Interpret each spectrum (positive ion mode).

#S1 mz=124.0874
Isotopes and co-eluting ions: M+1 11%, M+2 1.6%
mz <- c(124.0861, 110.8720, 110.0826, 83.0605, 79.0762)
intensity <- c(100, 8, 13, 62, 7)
label <- c("C6H10N3+ (precursor)", NA, NA, "C4H7N2+ (C2H3N lost)", NA)
Composition C6H10N3+; not identified further. A better scan would help confirm this. Estimated probability 0.98. Retention 12.4 min. Energy setting: 15.

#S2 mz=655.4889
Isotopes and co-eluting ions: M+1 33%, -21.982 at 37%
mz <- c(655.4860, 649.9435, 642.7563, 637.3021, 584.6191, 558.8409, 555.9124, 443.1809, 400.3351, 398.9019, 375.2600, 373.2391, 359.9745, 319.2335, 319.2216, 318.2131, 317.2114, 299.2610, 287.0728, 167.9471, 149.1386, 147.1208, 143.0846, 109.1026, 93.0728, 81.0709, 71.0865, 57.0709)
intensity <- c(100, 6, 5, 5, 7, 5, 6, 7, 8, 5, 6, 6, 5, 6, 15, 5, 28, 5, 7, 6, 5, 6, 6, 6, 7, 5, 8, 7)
No annotation. Retention 12.5 min. Energy setting: 15.

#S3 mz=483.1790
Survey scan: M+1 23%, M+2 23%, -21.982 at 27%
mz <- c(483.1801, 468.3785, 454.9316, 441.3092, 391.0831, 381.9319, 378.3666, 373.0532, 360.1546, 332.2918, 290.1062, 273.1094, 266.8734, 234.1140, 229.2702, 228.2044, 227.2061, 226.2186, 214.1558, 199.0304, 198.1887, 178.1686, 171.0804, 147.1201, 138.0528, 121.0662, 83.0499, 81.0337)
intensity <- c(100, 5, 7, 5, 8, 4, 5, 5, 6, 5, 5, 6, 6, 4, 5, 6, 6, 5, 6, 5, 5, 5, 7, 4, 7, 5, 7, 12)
No annotation. Retention 12.5 min. Energy setting: 15.

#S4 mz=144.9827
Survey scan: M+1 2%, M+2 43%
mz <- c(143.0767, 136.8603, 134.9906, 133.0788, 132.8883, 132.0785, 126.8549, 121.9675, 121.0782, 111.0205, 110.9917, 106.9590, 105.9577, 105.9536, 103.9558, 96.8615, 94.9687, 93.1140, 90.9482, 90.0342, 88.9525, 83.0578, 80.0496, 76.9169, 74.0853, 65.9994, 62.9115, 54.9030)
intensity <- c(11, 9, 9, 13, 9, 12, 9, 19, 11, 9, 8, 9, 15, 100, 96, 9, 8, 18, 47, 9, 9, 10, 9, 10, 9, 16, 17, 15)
Not annotated. Retention 12.5 min. Energy setting: 15.

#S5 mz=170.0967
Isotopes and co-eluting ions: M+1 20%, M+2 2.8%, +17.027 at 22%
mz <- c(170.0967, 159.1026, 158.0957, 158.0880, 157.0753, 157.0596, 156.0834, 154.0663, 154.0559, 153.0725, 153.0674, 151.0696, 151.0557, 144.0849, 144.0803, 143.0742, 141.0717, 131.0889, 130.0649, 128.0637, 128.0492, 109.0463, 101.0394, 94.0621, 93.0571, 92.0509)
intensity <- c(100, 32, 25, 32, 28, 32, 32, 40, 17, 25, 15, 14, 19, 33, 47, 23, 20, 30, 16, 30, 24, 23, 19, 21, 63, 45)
Composition C12H12N+; not identified further. A better scan would help confirm this. Retention 12.5 min. Energy setting: 15.

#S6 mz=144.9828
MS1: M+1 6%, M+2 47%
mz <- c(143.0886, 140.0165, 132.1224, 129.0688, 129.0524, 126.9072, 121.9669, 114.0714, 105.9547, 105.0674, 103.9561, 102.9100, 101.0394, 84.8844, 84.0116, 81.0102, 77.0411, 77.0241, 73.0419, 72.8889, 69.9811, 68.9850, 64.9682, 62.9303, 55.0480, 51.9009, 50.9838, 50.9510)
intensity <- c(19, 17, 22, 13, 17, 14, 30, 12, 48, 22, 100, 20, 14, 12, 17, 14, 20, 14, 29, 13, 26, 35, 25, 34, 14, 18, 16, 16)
Tentative composition C5H2N2NaS+. Some main peaks are unassigned, so the spectrum may be mixed. Retention 12.6 min. Energy setting: 15.

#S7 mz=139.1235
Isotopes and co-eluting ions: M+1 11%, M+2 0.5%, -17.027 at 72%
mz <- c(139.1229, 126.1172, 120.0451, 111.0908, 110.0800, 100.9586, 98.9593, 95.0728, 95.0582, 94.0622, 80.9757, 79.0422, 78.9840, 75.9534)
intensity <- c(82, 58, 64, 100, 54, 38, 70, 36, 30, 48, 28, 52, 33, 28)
Composition C8H15N2+; not identified further. A better scan would help confirm this. Some main peaks are unassigned, so the spectrum may be mixed. Retention 12.6 min. Energy setting: 15.

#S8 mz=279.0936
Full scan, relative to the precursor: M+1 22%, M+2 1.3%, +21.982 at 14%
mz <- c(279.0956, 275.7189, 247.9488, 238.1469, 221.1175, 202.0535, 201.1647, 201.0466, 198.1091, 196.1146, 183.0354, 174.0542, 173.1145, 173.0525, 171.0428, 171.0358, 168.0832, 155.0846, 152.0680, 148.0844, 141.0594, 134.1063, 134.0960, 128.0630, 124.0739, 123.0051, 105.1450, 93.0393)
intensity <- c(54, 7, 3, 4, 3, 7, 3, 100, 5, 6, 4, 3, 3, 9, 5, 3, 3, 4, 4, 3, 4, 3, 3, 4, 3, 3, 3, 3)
label <- c("C18H16OP+ (precursor)", NA, NA, NA, NA, NA, NA, "C12H10OP+ (C6H6 lost)", NA, NA, NA, NA, NA, NA, NA, NA, NA, NA, NA, NA, NA, NA, NA, NA, NA, NA, NA, NA)
Tentatively Triphenylphosphine oxide, O=P(c1ccccc1)(c1ccccc1)c1ccccc1 (C18H15OP, [M+H]+). Estimated probability 0.61. Retention 12.6 min. Energy setting: 15.
Possible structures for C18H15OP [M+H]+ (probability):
- Triphenylphosphine oxide, O=P(c1ccccc1)(c1ccccc1)c1ccccc1 (0.61)
- other (0.39)

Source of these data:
Mass spectrometer: Waters SYNAPT G2-S
